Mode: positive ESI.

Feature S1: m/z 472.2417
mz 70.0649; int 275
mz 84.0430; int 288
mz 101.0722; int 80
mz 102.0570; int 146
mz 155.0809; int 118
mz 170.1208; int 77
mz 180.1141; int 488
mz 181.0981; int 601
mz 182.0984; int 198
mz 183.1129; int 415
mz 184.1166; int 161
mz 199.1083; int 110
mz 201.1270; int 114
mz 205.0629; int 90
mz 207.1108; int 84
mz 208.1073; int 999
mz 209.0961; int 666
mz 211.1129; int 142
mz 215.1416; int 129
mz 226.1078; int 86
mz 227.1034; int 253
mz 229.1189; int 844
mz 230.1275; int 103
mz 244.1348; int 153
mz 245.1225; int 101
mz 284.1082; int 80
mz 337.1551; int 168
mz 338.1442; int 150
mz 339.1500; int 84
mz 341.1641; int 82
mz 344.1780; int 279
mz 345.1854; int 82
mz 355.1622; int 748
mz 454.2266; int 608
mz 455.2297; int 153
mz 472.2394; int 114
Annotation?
Likely formula C20H33N5O8 ([M+H]+, ion C20H34N5O8+). This scan alone may not settle the call. tR 2.0 min.
Annotated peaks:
- 472.2394: precursor
- 454.2266: C20H32N5O7+
- 355.1622: C15H23N4O6+
- 339.1500: C11H23N4O8+
- 338.1442: C14H20N5O5+
- 284.1082: C8H18N3O8+
- 245.1225: C9H17N4O4+
- 244.1348: C15H18NO2+
- 230.1275: C13H16N3O+
- 229.1189: C10H17N2O4+
- 227.1034: C10H15N2O4+
- 211.1129: C15H15O+
- 209.0961: C15H13O+
- 208.1073: C10H14N3O2+
- 201.1270: C14H17O+
- 199.1083: C9H15N2O3+
- 183.1129: C9H15N2O2+
- 182.0984: C13H12N+
- 181.0981: C9H13N2O2+
- 180.1141: C9H14N3O+
- 155.0809: C7H11N2O2+
- 101.0722: C4H9N2O+
- 70.0649: C4H8N+

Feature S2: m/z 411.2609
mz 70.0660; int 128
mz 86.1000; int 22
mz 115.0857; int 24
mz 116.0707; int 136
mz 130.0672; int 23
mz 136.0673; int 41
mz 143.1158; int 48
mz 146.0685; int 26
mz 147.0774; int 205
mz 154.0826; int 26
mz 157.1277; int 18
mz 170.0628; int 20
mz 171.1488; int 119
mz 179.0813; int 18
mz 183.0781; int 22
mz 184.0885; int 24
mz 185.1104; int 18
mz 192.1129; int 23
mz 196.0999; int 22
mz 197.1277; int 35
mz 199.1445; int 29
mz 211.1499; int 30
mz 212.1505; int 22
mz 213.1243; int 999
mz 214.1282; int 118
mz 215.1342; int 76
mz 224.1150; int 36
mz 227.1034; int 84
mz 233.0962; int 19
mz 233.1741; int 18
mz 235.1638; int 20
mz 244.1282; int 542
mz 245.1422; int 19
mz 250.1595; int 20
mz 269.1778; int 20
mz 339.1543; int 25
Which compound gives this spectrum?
Tentatively CC(C)C(N)C(=O)NC(C(=O)N1CCCC1C(=O)N1CCCC1C(=O)O)C(C)C or a related isomer (C20H34N4O5, [M+H]+). Class: Polypeptides. tR 2.0 min.
Candidates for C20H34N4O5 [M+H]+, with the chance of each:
- CC(C)C(N)C(=O)NC(C(=O)N1CCCC1C(=O)N1CCCC1C(=O)O)C(C)C, p=0.68
- not listed, p=0.32
Annotated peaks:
- 244.1282: C10H18N3O4+
- 227.1034: C10H15N2O4+
- 213.1243: C10H17N2O3+
- 171.1488: C9H19N2O+
- 147.0774: C5H11N2O3+
- 116.0707: C5H10NO2+
- 70.0660: C4H8N+

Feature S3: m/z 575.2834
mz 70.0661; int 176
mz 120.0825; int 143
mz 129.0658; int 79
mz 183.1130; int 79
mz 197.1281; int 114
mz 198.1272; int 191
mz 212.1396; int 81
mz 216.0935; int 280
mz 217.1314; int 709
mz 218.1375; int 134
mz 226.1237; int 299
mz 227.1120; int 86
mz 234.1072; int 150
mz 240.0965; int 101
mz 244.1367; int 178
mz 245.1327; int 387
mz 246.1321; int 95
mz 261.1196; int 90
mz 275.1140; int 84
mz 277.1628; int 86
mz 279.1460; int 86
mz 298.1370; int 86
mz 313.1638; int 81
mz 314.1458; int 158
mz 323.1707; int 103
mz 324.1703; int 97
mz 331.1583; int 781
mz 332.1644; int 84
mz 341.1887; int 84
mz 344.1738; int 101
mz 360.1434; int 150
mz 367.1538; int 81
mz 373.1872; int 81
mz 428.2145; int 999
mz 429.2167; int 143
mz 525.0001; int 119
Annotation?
[M+H]+ of C27H38N6O8; probably NC(=O)CCC(NC(=O)C1CCCN1C(=O)C1CCCN1C(=O)C(N)Cc1ccccc1)C(=O)NC(CO)C(=O)O or a near isomer. Class: Polypeptides. tR 2.0 min.
Candidates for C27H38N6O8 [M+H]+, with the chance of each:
- NC(=O)CCC(NC(=O)C1CCCN1C(=O)C1CCCN1C(=O)C(N)Cc1ccccc1)C(=O)NC(CO)C(=O)O, p=0.73
- not listed, p=0.27
Annotated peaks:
- 314.1458: C12H20N5O5+
- 261.1196: C9H17N4O5+
- 234.1072: C8H16N3O5+
- 226.1237: C15H16NO+
- 212.1396: C10H18N3O2+
- 198.1272: C14H16N+
- 197.1281: C10H17N2O2+
- 183.1130: C9H15N2O2+
- 129.0658: C5H9N2O2+
- 120.0825: C8H10N+
- 70.0661: C4H8N+

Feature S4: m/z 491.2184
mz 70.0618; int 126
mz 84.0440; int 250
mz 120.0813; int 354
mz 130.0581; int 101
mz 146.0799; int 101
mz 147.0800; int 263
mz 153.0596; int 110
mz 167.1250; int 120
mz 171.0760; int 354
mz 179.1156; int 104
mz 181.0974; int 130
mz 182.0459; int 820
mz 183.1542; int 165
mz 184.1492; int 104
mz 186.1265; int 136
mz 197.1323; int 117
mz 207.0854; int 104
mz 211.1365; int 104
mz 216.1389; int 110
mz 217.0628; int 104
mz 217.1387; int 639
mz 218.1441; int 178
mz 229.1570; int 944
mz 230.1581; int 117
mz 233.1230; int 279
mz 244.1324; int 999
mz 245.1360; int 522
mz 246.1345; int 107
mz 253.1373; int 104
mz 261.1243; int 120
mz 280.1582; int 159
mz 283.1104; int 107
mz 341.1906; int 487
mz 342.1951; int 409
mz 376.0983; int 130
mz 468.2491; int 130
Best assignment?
Likely formula C20H34N4O8S ([M+H]+, ion C20H35N4O8S+). Class: Polypeptides. This scan alone may not settle the call. tR 2.1 min.
Annotated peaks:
- 280.1582: C12H26NO4S+
- 244.1324: C15H18NO2+
- 217.1387: C10H21N2OS+
- 216.1389: C14H18NO+
- 197.1323: C15H17+
- 186.1265: C13H16N+
- 182.0459: C8H8NO4+
- 181.0974: C9H13N2O2+
- 171.0760: C7H11N2O3+
- 153.0596: C5H13O3S+
- 147.0800: C10H11O+
- 120.0813: C8H10N+
- 84.0440: C4H6NO+

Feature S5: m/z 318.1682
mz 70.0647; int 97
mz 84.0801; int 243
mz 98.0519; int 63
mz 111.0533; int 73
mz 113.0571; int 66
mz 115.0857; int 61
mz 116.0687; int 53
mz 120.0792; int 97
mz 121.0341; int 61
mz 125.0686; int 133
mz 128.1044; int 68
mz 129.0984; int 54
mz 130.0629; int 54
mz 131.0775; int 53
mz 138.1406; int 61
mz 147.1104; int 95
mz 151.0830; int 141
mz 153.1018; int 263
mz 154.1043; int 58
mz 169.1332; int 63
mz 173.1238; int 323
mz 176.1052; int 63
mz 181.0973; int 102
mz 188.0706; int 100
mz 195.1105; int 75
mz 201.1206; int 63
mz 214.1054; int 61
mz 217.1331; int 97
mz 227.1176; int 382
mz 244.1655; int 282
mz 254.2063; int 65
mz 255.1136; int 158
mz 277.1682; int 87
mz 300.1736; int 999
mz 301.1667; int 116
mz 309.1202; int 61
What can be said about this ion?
Tentative composition C18H24NO4+. This scan alone may not settle the call. Some main peaks are unassigned, so the spectrum may be mixed. tR 2.1 min.

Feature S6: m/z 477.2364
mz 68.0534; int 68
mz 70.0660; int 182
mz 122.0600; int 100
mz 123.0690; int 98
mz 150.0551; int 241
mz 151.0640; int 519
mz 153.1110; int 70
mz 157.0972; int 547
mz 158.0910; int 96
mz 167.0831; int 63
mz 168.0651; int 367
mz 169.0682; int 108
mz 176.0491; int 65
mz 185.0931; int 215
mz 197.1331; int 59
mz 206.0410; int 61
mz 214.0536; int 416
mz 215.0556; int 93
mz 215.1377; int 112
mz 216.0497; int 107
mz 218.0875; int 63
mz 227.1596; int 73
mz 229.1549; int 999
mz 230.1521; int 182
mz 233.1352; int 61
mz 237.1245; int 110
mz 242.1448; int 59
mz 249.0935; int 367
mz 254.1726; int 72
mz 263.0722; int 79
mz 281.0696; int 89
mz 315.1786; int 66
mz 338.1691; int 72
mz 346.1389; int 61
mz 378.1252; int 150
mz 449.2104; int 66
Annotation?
Likely formula C20H36N4O7S ([M+H]+, ion C20H37N4O7S+). This scan alone may not settle the call. tR 2.1 min.
Annotated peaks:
- 449.2104: C18H33N4O7S+
- 346.1389: C14H24N3O5S+
- 338.1691: C16H24N3O5+
- 281.0696: C10H17O7S+
- 263.0722: C9H15N2O5S+
- 229.1549: C11H21N2O3+
- 227.1596: C12H23N2S+
- 215.1377: C10H19N2O3+
- 214.0536: C9H12NO3S+
- 206.0410: C5H8N3O6+
- 197.1331: C15H17+
- 185.0931: C8H13N2O3+
- 168.0651: C8H10NO3+
- 158.0910: C6H12N3O2+
- 157.0972: C7H13N2O2+
- 150.0551: C8H8NO2+
- 122.0600: C7H8NO+
- 70.0660: C4H8N+

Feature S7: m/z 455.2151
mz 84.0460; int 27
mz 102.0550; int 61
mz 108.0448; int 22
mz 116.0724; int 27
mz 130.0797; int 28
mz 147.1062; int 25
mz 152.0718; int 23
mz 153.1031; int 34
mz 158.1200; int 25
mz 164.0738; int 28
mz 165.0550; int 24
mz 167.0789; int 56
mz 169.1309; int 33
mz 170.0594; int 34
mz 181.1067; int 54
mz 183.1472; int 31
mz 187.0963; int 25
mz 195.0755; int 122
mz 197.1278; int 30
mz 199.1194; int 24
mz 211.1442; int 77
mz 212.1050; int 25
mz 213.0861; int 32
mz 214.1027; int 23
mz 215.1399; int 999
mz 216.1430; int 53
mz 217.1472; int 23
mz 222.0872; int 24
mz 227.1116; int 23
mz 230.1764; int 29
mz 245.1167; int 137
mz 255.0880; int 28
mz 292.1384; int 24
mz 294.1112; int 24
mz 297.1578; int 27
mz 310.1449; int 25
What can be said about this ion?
Ion formula C20H31N4O8+; adduct and structure open. This scan alone may not settle the call. tR 2.1 min.
Annotated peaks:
- 245.1167: C15H17O3+
- 215.1399: C10H19N2O3+
- 211.1442: C11H19N2O2+
- 195.0755: C9H11N2O3+
- 102.0550: C4H8NO2+

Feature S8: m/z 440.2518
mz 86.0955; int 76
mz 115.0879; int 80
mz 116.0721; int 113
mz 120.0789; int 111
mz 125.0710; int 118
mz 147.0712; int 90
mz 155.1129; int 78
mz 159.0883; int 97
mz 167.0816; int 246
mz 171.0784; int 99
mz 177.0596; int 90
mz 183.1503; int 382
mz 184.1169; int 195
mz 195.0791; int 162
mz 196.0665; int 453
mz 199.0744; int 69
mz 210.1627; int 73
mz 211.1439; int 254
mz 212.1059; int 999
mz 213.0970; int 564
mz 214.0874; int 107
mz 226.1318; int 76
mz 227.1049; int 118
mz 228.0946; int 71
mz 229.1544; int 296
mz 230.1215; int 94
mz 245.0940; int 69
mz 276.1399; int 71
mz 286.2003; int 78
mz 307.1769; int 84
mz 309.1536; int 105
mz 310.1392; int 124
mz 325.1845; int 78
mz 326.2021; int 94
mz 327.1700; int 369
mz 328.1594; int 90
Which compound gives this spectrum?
Likely formula C20H33N5O6 ([M+H]+, ion C20H34N5O6+). This scan alone may not settle the call. tR 2.1 min.
Candidates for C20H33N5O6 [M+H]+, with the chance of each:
- CCC(C)C(N)C(=O)N1CCCC1C(=O)NC(CC(N)=O)C(=O)N1CCCC1C(=O)O (in silico), p=0.06
- CC(C)CC(N)C(=O)N1CCCC1C(=O)NC(CC(N)=O)C(=O)N1CCCC1C(=O)O (in silico), p=0.05
- not listed, p=0.89
Annotated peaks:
- 328.1594: C13H22N5O5+
- 326.2021: C11H28N5O6+
- 325.1845: C15H25N4O4+
- 310.1392: C14H20N3O5+
- 309.1536: C14H21N4O4+
- 307.1769: C15H23N4O3+
- 229.1544: C11H21N2O3+
- 214.0874: C13H12NO2+
- 213.0970: C8H13N4O3+
- 212.1059: C14H14NO+
- 211.1439: C11H19N2O2+
- 199.0744: C13H11O2+
- 183.1503: C10H19N2O+
- 167.0816: C8H11N2O2+
- 159.0883: C5H11N4O2+
- 125.0710: C6H9N2O+
- 116.0721: C5H10NO2+
- 115.0879: C5H11N2O+
- 86.0955: C5H12N+

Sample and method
Sample origin: Pseudomonas aeruginosa
Instrument: microTOF LC
Study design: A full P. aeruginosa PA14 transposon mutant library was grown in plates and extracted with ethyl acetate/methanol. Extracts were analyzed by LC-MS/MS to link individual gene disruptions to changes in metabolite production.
Extract: ethyl acetate/methanol
Strain: PA14
Genotype: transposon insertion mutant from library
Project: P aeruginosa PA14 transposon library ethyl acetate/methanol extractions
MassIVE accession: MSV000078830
